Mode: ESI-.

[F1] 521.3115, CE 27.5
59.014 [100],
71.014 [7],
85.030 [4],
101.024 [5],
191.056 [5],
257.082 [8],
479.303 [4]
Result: Candidate ion formulas, none certain: C29H45O8- (91% of fragment height). The first would be C29H46O8 as [M-H]-. Assuming C29H45O8-: fragments: 479.303 C27H43O7-, 257.082 C15H13O4-, 191.056 C7H11O6-, 101.024 C4H5O3-, 85.030 C4H5O2-, 71.014 C3H3O2-, 59.014 C2H3O2-.

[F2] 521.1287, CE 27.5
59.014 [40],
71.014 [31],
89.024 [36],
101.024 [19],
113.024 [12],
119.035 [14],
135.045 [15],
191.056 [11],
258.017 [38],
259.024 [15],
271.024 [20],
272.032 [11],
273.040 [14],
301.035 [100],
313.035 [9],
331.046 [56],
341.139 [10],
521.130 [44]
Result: Low-mass fragments fit 119.035 C4H7O4-, 113.024 C5H5O3-, 101.024 C4H5O3-, 89.024 C3H5O3-, 71.014 C3H3O2-, 59.014 C2H3O2-. Commonly read as 89.024 (lactate), though other structures fit.

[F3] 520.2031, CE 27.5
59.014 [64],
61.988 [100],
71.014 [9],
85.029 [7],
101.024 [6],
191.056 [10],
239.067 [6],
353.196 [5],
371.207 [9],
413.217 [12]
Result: Low-mass fragments fit 101.024 C4H5O3-, 85.029 C4H5O2-, 71.014 C3H3O2-, 59.014 C2H3O2-.

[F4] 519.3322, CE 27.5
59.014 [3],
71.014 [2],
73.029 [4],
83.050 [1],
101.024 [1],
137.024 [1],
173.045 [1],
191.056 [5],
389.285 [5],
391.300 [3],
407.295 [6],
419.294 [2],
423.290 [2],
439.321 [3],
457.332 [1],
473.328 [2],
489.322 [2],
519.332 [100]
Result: The ion is C30H47O7-.
Peak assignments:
519.332 = C30H47O7- precursor
489.322 = C29H45O6- loss of CH2O
473.328 = C29H45O5- loss of CH2O2
457.332 = C29H45O4- loss of CH2O3
423.290 = C28H39O3- loss of C2H8O4
391.300 = C28H39O- loss of C2H8O6
389.285 = C28H37O- loss of C2H10O6
191.056 = C7H11O6-
173.045 = C7H9O5-
137.024 = C7H5O3-
101.024 = C4H5O3-
83.050 = C5H7O-
73.029 = C3H5O2-
71.014 = C3H3O2-
59.014 = C2H3O2-

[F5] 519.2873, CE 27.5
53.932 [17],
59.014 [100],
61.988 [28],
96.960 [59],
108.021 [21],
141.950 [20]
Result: Low-mass fragments fit 108.021 C4H2N3O-, 59.014 C2H3O2-.

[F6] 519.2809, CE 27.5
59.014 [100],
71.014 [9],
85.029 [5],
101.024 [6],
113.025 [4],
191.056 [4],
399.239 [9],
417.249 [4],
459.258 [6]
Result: Best ion formula, uncertain: C25H43O11-.
Peak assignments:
417.249 = C21H37O8- loss of C4H6O3
399.239 = C21H35O7- loss of C4H8O4
191.056 = C7H11O6-
113.025 = C5H5O3-
101.024 = C4H5O3-
85.029 = C4H5O2-
71.014 = C3H3O2-
59.014 = C2H3O2-

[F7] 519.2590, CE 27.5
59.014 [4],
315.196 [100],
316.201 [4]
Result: Likely formula C28H40O9 ([M-H]-, ion C28H39O9-).
Peak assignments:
315.196 = C20H27O3-
59.014 = C2H3O2-

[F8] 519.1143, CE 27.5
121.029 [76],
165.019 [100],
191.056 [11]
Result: Likely formula C24H24O13 ([M-H]-, ion C24H23O13-).
Peak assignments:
191.056 = C7H11O6-
165.019 = C8H5O4-
121.029 = C7H5O2-

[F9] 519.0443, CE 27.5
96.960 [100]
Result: Likely inorganic or metal-containing ion.

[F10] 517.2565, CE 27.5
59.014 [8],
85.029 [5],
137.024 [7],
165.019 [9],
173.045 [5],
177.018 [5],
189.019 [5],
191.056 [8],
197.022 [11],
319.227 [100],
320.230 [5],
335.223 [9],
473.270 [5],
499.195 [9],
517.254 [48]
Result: Low-mass fragments fit 137.024 C7H5O3-, 59.014 C2H3O2-.

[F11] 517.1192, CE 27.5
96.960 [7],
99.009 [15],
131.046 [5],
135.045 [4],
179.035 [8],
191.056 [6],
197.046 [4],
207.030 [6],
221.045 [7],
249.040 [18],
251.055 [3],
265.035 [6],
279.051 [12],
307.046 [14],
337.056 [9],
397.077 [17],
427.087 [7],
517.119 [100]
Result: Losses from the precursor: C6H12O6 to 337.056. Low-mass fragments fit 99.009 C4H3O3-. Candidate ion formulas, none certain: C26H21N4O6S- (100% of fragment height).

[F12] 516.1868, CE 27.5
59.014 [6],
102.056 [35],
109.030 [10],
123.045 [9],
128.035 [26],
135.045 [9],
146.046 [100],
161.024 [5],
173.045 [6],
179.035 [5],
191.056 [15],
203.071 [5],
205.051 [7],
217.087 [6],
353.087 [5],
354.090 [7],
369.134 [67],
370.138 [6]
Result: Candidate ion formulas, none certain: C26H30NO10- (97% of fragment height). The first would be C26H31NO10 as [M-H]-. Assuming C26H30NO10-: fragments: 369.134 C21H21O6-, 353.087 C16H17O9-, 217.087 C13H13O3-, 205.051 C11H9O4-, 203.071 C12H11O3-, 191.056 C7H11O6-, 179.035 C9H7O4-, 173.045 C7H9O5-, 161.024 C9H5O3-, 146.046 C5H8NO4-, 135.045 C8H7O2-, 128.035 C5H6NO3-, 123.045 C7H7O2-, 109.030 C6H5O2-, 102.056 C4H8NO2-, 59.014 C2H3O2-.

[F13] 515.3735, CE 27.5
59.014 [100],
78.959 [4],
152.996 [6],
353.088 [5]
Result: Best ion formula, uncertain: C32H51O5-.
Peak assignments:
59.014 = C2H3O2-

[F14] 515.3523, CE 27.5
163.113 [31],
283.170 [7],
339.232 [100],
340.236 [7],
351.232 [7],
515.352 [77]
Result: Likely formula C35H48O3 ([M-H]-, ion C35H47O3-).

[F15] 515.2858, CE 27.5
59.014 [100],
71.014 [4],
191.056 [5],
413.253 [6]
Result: Likely formula C26H44O10 ([M-H]-, ion C26H43O10-).
Peak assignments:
191.056 = C7H11O6-
71.014 = C3H3O2-
59.014 = C2H3O2-

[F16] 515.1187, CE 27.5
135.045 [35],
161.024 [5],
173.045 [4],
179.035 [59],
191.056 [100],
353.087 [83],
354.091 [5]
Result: Likely 3,4-di-O-caffeoylquinic acid, O=C(C=Cc1ccc(O)c(O)c1)OC1CC(O)(C(=O)O)CC(O)C1OC(=O)C=Cc1ccc(O)c(O)c1 (C25H24O12, [M-H]-). Likely class: Organooxygen compounds.
Possible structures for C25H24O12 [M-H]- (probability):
3,4-di-O-caffeoylquinic acid, O=C(C=Cc1ccc(O)c(O)c1)OC1CC(O)(C(=O)O)CC(O)C1OC(=O)C=Cc1ccc(O)c(O)c1: 77%
Isochlorogenic acid A, O=C(C=Cc1ccc(O)c(O)c1)OC1CC(O)(C(=O)O)CC(OC(=O)C=Cc2ccc(O)c(O)c2)C1O: 5%
other: 18%
Peak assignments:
353.087 = C16H17O9- loss of C9H6O3
191.056 = C7H11O6- quinate
179.035 = C9H7O4- caffeate
173.045 = C7H9O5-
161.024 = C9H5O3- (piece *C(=O)C=Cc1ccc(O)c(O)c1)
135.045 = C8H7O2- (piece *C=Cc1ccc(O)c(O)c1)

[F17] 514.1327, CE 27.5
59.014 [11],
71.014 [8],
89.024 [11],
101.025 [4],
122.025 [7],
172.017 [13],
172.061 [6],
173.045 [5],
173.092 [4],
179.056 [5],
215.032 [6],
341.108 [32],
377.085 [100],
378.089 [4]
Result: Low-mass fragments fit 89.024 C3H5O3-, 71.014 C3H3O2-, 59.014 C2H3O2-.

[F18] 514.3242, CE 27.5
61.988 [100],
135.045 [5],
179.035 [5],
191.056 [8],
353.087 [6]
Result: Candidate ion formulas, none certain: C23H48NO11- (78% of fragment height). Assuming C23H48NO11-: fragments: 191.056 C7H11O6-, 179.035 C9H7O4-, 135.045 C8H7O2-.

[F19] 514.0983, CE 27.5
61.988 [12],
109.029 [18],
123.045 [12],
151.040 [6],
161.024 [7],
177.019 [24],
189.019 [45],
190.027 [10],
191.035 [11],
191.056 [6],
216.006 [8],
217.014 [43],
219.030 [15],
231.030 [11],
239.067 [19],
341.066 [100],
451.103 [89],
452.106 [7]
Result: Low-mass fragments fit 151.040 C8H7O3-, 123.045 C7H7O2-, 109.029 C6H5O2-.

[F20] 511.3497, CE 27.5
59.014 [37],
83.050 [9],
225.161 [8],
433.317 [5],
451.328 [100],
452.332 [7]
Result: Best ion formula, uncertain: C26H47N4O6-.
Peak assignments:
451.328 = C24H43N4O4- loss of C2H4O2
225.161 = C12H21N2O2-
83.050 = C5H7O-
59.014 = C2H3O2-

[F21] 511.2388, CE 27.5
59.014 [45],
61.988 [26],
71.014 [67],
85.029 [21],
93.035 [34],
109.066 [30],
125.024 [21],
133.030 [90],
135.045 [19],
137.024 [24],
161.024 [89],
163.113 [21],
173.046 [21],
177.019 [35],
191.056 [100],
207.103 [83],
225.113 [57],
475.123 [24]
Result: Low-mass fragments fit 163.113 C11H15O-, 125.024 C6H5O3-, 109.066 C7H9O-, 93.035 C6H5O-, 85.029 C4H5O2-, 71.014 C3H3O2-, 59.014 C2H3O2-. Commonly read as 93.035 (phenolate), though other structures fit.

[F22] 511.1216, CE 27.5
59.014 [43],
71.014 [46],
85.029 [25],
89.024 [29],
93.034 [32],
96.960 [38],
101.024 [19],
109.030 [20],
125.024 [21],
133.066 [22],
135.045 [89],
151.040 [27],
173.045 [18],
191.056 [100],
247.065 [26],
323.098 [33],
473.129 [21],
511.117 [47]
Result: Best ion formula, uncertain: C20H28ClO13-.
Peak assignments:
191.056 = C7H11O6-
173.045 = C7H9O5-
151.040 = C8H7O3-
135.045 = C8H7O2-
133.066 = C9H9O-
125.024 = C6H5O3-
109.030 = C6H5O2-
101.024 = C4H5O3-
93.034 = C6H5O-
89.024 = C3H5O3-
85.029 = C4H5O2-
71.014 = C3H3O2-
59.014 = C2H3O2-

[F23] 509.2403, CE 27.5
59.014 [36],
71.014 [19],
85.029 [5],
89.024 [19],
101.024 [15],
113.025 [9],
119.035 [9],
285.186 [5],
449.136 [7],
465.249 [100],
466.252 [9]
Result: Best ion formula, uncertain: C26H37O10-.
Peak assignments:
465.249 = C25H37O8- loss of CO2
285.186 = C19H25O2-
119.035 = C4H7O4-
113.025 = C5H5O3-
101.024 = C4H5O3-
89.024 = C3H5O3-
85.029 = C4H5O2-
71.014 = C3H3O2-
59.014 = C2H3O2-

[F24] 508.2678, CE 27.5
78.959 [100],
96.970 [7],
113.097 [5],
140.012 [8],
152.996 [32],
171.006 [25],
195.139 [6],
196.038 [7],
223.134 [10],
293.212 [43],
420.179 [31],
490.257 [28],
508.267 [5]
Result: Likely formula C23H44NO9P ([M-H]-, ion C23H43NO9P-).
Peak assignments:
508.267 = C23H43NO9P- precursor
490.257 = C23H41NO8P- loss of H2O
420.179 = C18H31NO8P- loss of C5H12O
293.212 = C18H29O3-
223.134 = C13H19O3-
196.038 = C5H11NO5P-
195.139 = C12H19O2-
171.006 = C3H8O6P-
152.996 = C3H6O5P-
140.012 = C2H7NO4P-
113.097 = C7H13O-
96.970 = H2O4P-
78.959 = O3P-

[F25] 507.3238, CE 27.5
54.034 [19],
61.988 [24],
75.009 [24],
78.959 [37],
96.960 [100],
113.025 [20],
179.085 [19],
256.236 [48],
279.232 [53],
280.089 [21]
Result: Low-mass fragments fit 113.025 C5H5O3-, 75.009 C2H3O3-. Commonly read as 113.025 (hexuronic acid or hexose fragment), though other structures fit.

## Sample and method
Source given for the study: Coffea arabica
Mass spectrometer: Q Exactive
Dataset: Reference metabolome of Coffea arabica, several tissues, redundant spectra removed
